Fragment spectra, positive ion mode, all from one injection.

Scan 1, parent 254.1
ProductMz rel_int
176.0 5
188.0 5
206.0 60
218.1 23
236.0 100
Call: Best ion formula, uncertain: C12H16NO5+. The call may need more than this one scan. Elutes at 3909 s. Collision energy 35.

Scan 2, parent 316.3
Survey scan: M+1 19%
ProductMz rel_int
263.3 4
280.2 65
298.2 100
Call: Best ion formula, uncertain: C18H38NO3+. The call may need more than this one scan. Elutes at 3910 s. Collision energy 35.

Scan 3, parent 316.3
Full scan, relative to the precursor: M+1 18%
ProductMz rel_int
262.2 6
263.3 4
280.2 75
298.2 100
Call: Best ion formula, uncertain: C18H38NO3+. The call may need more than this one scan. Elutes at 3914 s. Collision energy 35.

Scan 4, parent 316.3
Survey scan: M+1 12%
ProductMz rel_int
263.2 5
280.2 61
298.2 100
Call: Best ion formula, uncertain: C18H38NO3+. The call may need more than this one scan. Elutes at 3917 s. Collision energy 35.

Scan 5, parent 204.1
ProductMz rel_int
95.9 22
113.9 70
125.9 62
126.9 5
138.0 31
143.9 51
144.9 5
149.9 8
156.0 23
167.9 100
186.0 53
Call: Best ion formula, uncertain: C8H14NO5+. The call may need more than this one scan. Elutes at 3918 s. Collision energy 35.

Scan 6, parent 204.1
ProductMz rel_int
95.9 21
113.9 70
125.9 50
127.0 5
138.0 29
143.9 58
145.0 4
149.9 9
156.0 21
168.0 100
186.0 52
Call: Best ion formula, uncertain: C8H14NO5+. The call may need more than this one scan. Elutes at 3922 s. Collision energy 35.

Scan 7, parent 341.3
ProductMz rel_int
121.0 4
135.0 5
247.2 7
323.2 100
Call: Best ion formula, uncertain: C23H33O2+. The call may need more than this one scan. Elutes at 3923 s. Collision energy 35.

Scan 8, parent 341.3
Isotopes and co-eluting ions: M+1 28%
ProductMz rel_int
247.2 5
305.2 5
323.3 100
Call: Best ion formula, uncertain: C23H33O2+. The call may need more than this one scan. Elutes at 3926 s. Collision energy 35.

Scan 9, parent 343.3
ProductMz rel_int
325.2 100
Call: Best ion formula, uncertain: C20H39O2S+. The call may need more than this one scan. Elutes at 3930 s. Collision energy 35.

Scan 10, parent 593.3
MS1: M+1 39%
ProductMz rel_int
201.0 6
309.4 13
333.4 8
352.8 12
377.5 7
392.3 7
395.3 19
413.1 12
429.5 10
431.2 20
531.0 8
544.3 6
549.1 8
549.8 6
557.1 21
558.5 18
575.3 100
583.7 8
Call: Best ion formula, uncertain: C32H49O10+. The call may need more than this one scan. Elutes at 3933 s. Collision energy 35.

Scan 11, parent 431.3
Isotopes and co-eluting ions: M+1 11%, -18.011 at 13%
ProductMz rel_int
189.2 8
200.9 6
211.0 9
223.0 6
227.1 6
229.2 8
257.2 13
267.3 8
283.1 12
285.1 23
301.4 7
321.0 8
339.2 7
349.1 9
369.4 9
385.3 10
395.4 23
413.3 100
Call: Best ion formula, uncertain: C24H40NaO5+. The call may need more than this one scan. Elutes at 3938 s. Collision energy 35.

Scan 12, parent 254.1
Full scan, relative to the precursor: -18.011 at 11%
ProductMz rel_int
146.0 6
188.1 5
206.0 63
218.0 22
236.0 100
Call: Best ion formula, uncertain: C12H16NO5+. The call may need more than this one scan. Elutes at 3941 s. Collision energy 35.

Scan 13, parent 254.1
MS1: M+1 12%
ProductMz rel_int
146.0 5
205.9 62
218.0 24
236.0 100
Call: Best ion formula, uncertain: C12H16NO5+. The call may need more than this one scan. Elutes at 3949 s. Collision energy 35.

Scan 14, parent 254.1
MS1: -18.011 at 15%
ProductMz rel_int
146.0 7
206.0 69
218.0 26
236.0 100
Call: Best ion formula, uncertain: C12H16NO5+. The call may need more than this one scan. Elutes at 3974 s. Collision energy 35.

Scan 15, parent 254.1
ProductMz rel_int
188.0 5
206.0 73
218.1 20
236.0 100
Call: Best ion formula, uncertain: C12H16NO5+. The call may need more than this one scan. Elutes at 3979 s. Collision energy 35.

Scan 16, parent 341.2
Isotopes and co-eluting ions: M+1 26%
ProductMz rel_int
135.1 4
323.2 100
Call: Best ion formula, uncertain: C23H33O2+. The call may need more than this one scan. Elutes at 3979 s. Collision energy 35.

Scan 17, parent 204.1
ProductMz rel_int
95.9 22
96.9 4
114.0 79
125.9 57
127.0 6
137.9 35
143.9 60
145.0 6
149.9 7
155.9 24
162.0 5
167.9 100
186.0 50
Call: Best ion formula, uncertain: C8H14NO5+. The call may need more than this one scan. Elutes at 3984 s. Collision energy 35.

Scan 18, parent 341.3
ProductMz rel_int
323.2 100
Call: Best ion formula, uncertain: C23H33O2+. The call may need more than this one scan. Elutes at 3988 s. Collision energy 35.

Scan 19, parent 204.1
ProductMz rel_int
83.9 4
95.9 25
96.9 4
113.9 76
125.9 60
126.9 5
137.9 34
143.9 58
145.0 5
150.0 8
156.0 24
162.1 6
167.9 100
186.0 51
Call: Best ion formula, uncertain: C8H14NO5+. The call may need more than this one scan. Elutes at 3993 s. Collision energy 35.

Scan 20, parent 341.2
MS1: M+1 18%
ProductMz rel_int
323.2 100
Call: Best ion formula, uncertain: C23H33O2+. The call may need more than this one scan. Elutes at 3993 s. Collision energy 35.

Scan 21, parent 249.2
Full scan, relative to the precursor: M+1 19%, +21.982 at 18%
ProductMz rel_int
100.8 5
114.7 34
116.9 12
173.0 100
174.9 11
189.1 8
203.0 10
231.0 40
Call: Best ion formula, uncertain: C13H29O4+. The call may need more than this one scan. Elutes at 3994 s. Collision energy 35.

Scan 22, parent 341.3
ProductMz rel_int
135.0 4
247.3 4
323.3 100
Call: Best ion formula, uncertain: C23H33O2+. The call may need more than this one scan. Elutes at 3997 s. Collision energy 35.

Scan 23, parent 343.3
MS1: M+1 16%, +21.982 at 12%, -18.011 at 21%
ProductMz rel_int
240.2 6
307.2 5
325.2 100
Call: Best ion formula, uncertain: C20H39O2S+. The call may need more than this one scan. Elutes at 4003 s. Collision energy 35.

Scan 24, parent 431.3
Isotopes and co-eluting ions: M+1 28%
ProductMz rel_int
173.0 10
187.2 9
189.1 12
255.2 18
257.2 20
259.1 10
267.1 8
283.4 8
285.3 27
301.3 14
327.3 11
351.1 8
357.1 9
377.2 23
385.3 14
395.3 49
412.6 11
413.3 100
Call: Best ion formula, uncertain: C24H40NaO5+. The call may need more than this one scan. Elutes at 4004 s. Collision energy 35.

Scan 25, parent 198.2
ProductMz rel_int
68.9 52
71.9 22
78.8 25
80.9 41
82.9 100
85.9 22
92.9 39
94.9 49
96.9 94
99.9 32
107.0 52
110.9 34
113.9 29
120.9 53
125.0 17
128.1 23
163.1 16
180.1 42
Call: Best ion formula, uncertain: C12H24NO+. The call may need more than this one scan. Elutes at 4004 s. Collision energy 35.

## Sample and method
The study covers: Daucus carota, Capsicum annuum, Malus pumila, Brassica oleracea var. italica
MS platform: LTQ-FT (Thermo Fisher Scientific)
Run details: tissue: fruit; isolate: KDRI2022_SE62_KP009; organism: Capsicum annuum
Data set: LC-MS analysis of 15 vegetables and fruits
